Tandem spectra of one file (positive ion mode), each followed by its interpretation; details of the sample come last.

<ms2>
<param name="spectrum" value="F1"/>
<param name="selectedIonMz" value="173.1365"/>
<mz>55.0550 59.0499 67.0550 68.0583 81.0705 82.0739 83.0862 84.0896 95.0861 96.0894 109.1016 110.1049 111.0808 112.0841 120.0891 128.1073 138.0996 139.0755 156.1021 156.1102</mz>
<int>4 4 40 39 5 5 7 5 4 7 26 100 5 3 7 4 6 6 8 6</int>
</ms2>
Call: The ion is C9H18NO2+. The selected precursor is its M+1 isotope peak. Collision energy 30.

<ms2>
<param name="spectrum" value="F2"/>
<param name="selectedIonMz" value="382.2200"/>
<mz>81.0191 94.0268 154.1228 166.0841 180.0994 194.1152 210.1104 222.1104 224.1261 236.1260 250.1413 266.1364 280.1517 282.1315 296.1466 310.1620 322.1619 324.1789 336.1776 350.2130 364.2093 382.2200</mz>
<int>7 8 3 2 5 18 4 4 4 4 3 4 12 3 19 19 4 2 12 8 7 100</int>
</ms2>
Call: Small ions: 154.1228 C9H16NO+. Formula: undetermined. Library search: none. Collision energy 30.

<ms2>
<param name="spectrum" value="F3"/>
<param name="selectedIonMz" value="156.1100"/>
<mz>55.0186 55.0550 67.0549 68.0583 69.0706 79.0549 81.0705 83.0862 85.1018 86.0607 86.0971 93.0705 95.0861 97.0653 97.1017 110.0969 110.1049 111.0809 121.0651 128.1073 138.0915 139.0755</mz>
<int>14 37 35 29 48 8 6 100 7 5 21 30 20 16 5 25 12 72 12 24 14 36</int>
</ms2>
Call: Precursor loses CH2O2 to 110.1049. Small ions: 86.0971 C5H12N+. Formula: undetermined. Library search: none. Collision energy 30.

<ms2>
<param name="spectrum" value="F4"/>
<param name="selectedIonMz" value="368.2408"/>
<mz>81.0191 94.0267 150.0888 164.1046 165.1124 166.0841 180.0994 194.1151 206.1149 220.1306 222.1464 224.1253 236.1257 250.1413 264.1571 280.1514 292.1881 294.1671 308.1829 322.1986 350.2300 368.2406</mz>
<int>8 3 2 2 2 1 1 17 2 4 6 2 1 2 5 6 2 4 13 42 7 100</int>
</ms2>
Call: The ion is C18H35NNaO5+. Another ion of the same compound would help confirm this. Collision energy 30.

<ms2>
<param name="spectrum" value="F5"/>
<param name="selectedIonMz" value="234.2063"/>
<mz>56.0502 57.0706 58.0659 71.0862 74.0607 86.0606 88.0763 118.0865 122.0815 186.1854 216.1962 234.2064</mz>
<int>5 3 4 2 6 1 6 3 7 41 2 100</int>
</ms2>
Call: Tentatively N,N-bis(2-hydroxyethyl)octan-1-amine oxide, CCCCCCCC[N+]([O-])(CCO)CCO (C12H27NO3, [M+H]+). Collision energy 30.
Structure candidates for C12H27NO3 [M+H]+, most likely first: N,N-bis(2-hydroxyethyl)octan-1-amine oxide, CCCCCCCC[N+]([O-])(CCO)CCO (0.53) | CCCCC(CC)C[N+]([O-])(CCO)CCO (in silico) (0.03) | none of these (0.44)
Peak formulas, by exact mass: 56.0502 C3H6N+ | 57.0706 C4H9+ | 58.0659 C3H8N+ | 71.0862 C5H11+ | 74.0607 C3H8NO+ | 88.0763 C4H10NO+ | 118.0865 C5H12NO2+ | 122.0815 C4H12NO3+ | 186.1854 C11H24NO+ (loss of CH4O2) | 216.1962 C12H26NO2+ (loss of H2O) | 234.2064 C12H28NO3+ precursor

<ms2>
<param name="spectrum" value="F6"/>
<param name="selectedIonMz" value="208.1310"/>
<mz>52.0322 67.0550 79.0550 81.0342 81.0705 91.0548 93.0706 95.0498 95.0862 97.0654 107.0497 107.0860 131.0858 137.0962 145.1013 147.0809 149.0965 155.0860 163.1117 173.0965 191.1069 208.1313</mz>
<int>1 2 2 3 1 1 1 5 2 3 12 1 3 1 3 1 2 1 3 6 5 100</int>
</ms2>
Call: Small ions: 97.0654 C6H9O+, 95.0862 C7H11+, 81.0705 C6H9+. Formula: undetermined. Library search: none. Collision energy 30.

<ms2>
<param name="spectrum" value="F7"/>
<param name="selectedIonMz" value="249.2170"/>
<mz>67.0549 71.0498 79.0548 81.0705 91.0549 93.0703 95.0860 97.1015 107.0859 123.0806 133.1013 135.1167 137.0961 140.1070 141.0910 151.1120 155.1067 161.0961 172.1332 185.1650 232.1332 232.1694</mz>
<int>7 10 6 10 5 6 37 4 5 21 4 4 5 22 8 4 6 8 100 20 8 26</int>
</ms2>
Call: Formula: undetermined. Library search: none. Collision energy 30.

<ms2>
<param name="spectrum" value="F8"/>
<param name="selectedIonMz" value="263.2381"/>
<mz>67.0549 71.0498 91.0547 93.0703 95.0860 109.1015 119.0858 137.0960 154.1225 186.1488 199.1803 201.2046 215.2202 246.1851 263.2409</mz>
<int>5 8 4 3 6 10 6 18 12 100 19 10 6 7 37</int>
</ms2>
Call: The ion is C18H31O+. Possibly formed in the source. Much of the strong signal is not assigned to this ion. Collision energy 30.
